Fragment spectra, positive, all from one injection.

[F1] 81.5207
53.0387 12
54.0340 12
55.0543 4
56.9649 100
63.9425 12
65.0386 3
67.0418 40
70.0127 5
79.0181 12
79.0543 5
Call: No formula scored well. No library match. CE 40.

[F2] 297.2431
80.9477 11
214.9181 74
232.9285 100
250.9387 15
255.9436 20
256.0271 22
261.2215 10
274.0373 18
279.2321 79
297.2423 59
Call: Best ion formula, uncertain: C18H33O3+. CE 10.

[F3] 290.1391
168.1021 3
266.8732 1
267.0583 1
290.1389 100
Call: Tentatively Benzoylecgonine, CN1C2CCC1C(C(=O)O)C(OC(=O)c1ccccc1)C2 (C16H19NO4, [M+H]+). CE 10.
Assigned peaks: 290.1389 C16H20NO4+ precursor; 168.1021 C9H14NO2+ loss of C7H6O2
Possible structures for C16H19NO4 [M+H]+ (probability): Benzoylecgonine, CN1C2CCC1C(C(=O)O)C(OC(=O)c1ccccc1)C2 0.52; Norcocaine, COC(=O)C1C2CCC(CC1OC(=O)c1ccccc1)N2 0.20; none of these 0.28

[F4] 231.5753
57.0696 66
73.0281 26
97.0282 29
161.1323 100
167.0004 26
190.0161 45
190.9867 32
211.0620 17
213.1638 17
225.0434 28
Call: No formula scored well. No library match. CE 20.

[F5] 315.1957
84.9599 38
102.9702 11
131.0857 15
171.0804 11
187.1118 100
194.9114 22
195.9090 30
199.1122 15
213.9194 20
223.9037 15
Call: Tentatively CC(C)c1ccc2c(c1)C(=O)CC1C(C)(C(=O)O)CCCC21C or a related isomer (C20H26O3, [M+H]+). CE 40.
Assigned peaks: 199.1122 C14H15O+ loss of C6H12O2; 187.1118 C13H15O+ loss of C7H12O2; 171.0804 C12H11O+ loss of C8H16O2; 131.0857 C10H11+ loss of C10H16O3
Possible structures for C20H26O3 [M+H]+ (probability): CC(C)c1ccc2c(c1)C(=O)CC1C(C)(C(=O)O)CCCC21C 0.31; none of these 0.69

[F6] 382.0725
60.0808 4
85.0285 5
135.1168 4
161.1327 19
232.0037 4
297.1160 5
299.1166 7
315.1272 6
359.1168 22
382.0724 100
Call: Small ions: 161.1327 C12H17+, 135.1168 C10H15+, 85.0285 C4H5O2+, 60.0808 C3H10N+. Possible markers: 85.0285 (the acylcarnitine marker). No formula scored well. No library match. CE 25.

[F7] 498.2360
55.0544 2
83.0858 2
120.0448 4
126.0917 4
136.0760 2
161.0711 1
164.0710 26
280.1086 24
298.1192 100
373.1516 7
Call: Best ion formula, uncertain: C25H32N5O6+. CE 40.
Assigned peaks: 373.1516 C18H21N4O5+ loss of C7H11NO; 298.1192 C16H16N3O3+; 280.1086 C16H14N3O2+; 164.0710 C9H10NO2+; 120.0448 C7H6NO+

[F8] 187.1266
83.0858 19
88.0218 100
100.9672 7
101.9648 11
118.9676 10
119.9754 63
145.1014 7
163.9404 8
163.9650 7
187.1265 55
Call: Best ion formula, uncertain: C9H19N2S+. The call may need more than this one scan. CE 20.
Assigned peaks: 187.1265 C9H19N2S+ precursor; 88.0218 C3H6NS+ loss of C6H13N; 83.0858 C6H11+ loss of C3H8N2S
Possible structures for C9H18N2S [M+H]+ (probability): 3-cyclohexyl-1,1-dimethylthiourea, CN(C)C(=S)NC1CCCCC1 0.52; none of these 0.48

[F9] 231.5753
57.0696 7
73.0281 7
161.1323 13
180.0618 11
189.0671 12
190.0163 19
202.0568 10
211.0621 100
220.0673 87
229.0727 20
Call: No formula scored well. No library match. CE 10.

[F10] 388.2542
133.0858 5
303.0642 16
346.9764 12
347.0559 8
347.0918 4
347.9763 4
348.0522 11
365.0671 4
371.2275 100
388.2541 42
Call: [M+NH4]+ of C16H34O9, probably Octaethylene glycol, OCCOCCOCCOCCOCCOCCOCCOCCO. CE 10.
Assigned peaks: 388.2541 C16H38NO9+ precursor; 371.2275 C16H35O9+ loss of NH3; 133.0858 C6H13O3+
Possible structures for C16H34O9 [M+NH4]+ (probability): Octaethylene glycol, OCCOCCOCCOCCOCCOCCOCCOCCO 0.85; none of these 0.15

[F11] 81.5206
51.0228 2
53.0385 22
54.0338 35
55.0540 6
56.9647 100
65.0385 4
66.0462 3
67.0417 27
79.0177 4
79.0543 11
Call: No formula scored well. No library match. CE 50.

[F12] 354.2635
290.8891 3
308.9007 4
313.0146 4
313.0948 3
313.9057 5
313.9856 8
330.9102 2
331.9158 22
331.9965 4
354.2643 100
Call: Composition C20H36NO4+; not identified further. A better scan would help confirm this. CE 10.

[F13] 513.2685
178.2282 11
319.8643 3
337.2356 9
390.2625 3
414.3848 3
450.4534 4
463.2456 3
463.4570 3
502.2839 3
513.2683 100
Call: Best ion formula, uncertain: C24H42NaO10+. Another ion of the same compound would help confirm this. CE 10.

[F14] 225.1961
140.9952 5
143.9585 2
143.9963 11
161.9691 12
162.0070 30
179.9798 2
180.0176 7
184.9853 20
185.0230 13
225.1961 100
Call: Composition C13H25N2O+; not identified further. A better scan would help confirm this. CE 10.

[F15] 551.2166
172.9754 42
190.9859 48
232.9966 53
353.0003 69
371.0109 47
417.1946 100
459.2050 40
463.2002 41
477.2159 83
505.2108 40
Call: Best ion formula, uncertain: C31H32N2NaO6+. A better scan would help confirm this. CE 30.
Assigned peaks: 505.2108 C30H30N2NaO4+ loss of CH2O2; 477.2159 C29H30N2NaO3+ loss of C2H2O3; 463.2002 C28H28N2NaO3+ loss of C3H4O3; 459.2050 C29H28N2NaO2+ loss of C2H4O4; 417.1946 C27H26N2NaO+ loss of C4H6O5

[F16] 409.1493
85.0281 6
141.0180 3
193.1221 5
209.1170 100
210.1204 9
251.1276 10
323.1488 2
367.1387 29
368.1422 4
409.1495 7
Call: Mass differences fit C2H2O to 367.1387. Candidate ion formulas, none certain: C20H25O9+ (81% of fragment height). The first would be C20H24O9 as [M+H]+. Under C20H25O9+: fragment formulas: 367.1387 C18H23O8+, 251.1276 C14H19O4+, 209.1170 C12H17O3+, 193.1221 C12H17O2+, 85.0281 C4H5O2+. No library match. CE 30.

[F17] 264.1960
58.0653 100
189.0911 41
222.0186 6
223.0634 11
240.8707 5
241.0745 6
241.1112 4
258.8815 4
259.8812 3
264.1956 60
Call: Tentatively Tramadol, COc1cccc(C2(O)CCCCC2CN(C)C)c1 (C16H25NO2, [M+H]+). CE 15.
Assigned peaks: 264.1956 C16H26NO2+ precursor; 58.0653 C3H8N+
Possible structures for C16H25NO2 [M+H]+ (probability): Tramadol, COc1cccc(C2(O)CCCCC2CN(C)C)c1 0.56; Desvenlafaxine, CN(C)CC(c1ccc(O)cc1)C1(O)CCCCC1 0.05; CC1CCCC(CN(C)C)C1(O)c1cccc(O)c1 0.03; none of these 0.36

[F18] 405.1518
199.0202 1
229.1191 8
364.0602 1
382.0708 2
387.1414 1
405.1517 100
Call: Mass differences fit C6H8O6 to 229.1191. Candidate ion formulas, none certain: C16H25N2O10+ (68% of fragment height). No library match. CE 10.

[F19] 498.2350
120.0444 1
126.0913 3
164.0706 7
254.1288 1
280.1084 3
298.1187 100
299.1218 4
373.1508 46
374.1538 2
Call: Best ion formula, uncertain: C25H32N5O6+. CE 30.
Assigned peaks: 373.1508 C18H21N4O5+ loss of C7H11NO; 298.1187 C16H16N3O3+; 164.0706 C9H10NO2+

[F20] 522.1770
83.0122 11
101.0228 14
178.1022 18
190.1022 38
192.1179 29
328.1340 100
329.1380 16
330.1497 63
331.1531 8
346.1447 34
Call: Mass differences fit C6H8O6 to 346.1447. Candidate ion formulas, none certain: C23H33NNaO9S+ (73% of fragment height). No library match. CE 25.

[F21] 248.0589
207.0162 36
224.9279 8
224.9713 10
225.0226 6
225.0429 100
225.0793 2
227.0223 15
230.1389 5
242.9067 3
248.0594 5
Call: Likely siloxane background ion. CE 15.

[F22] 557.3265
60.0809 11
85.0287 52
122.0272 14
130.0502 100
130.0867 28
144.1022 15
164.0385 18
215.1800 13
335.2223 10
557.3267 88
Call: Small ions: 144.1022 C7H14NO2+, 130.0867 C6H12NO2+, 130.0502 C5H8NO3+, 85.0287 C4H5O2+, 60.0809 C3H10N+. Possible markers: 85.0287 (the acylcarnitine marker). Candidate ion formulas, none certain: C28H49N2O7S+ (94% of fragment height). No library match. CE 30.

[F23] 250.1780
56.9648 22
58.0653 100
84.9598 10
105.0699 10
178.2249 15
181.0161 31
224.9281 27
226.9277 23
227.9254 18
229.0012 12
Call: Small ions: 58.0653 C3H8N+. No formula scored well. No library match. CE 40.

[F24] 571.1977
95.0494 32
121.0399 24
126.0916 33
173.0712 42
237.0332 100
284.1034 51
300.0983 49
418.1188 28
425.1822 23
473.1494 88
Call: Small ions: 126.0916 C7H12NO+, 95.0494 C6H7O+. No formula scored well. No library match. CE 25.

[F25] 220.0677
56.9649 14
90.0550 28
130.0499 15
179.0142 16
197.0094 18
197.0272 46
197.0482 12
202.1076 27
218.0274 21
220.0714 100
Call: Small ions: 130.0499 C5H8NO3+, 90.0550 C3H8NO2+. No formula scored well. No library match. CE 10.

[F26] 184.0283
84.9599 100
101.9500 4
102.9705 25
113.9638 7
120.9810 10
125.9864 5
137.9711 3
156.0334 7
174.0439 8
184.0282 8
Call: Likely inorganic or metal-containing ion. CE 25.

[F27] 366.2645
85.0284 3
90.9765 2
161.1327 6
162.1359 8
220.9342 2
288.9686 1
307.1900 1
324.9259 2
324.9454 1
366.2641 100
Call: Composition C21H36NO4+; not identified further. A better scan would help confirm this. CE 15.

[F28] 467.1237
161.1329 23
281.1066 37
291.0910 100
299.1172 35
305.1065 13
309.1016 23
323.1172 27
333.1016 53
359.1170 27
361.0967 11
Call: Mass differences fit C6H8O6 to 291.0910. Candidate ion formulas, none certain: C19H23N4O8S+ (94% of fragment height). The first would be C19H22N4O8S as [M+H]+. Under C19H23N4O8S+: main product ions: 299.1172 C12H19N4O3S+, 161.1329 C12H17+. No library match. CE 30.

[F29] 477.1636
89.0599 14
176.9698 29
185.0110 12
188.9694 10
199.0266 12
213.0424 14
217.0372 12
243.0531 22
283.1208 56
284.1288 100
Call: Candidate ion formulas, none certain: C19H30N2O10P+ (94% of fragment height). Under C19H30N2O10P+: assigned ions: 284.1288 C17H18NO3+, 283.1208 C13H20N2O3P+, 243.0531 C9H12N2O4P+, 217.0372 C7H10N2O4P+, 213.0424 C8H10N2O3P+, 199.0266 C7H8N2O3P+, 188.9694 C4H2N2O5P+, 185.0110 C6H6N2O3P+, 176.9698 C3H2N2O5P+, 89.0599 C4H9O2+. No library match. CE 30.

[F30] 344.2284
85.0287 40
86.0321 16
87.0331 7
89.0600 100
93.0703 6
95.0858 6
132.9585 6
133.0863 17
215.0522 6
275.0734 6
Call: Tentatively heptaethylene glycol, OCCOCCOCCOCCOCCOCCOCCO (C14H30O8, [M+NH4]+). CE 40.
Assigned peaks: 133.0863 C6H13O3+; 95.0858 C7H11+; 93.0703 C7H9+; 89.0600 C4H9O2+; 85.0287 C4H5O2+
Possible structures for C14H30O8 [M+NH4]+ (probability): heptaethylene glycol, OCCOCCOCCOCCOCCOCCOCCO 0.59; none of these 0.41

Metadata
Study organism: Homo sapiens
Project: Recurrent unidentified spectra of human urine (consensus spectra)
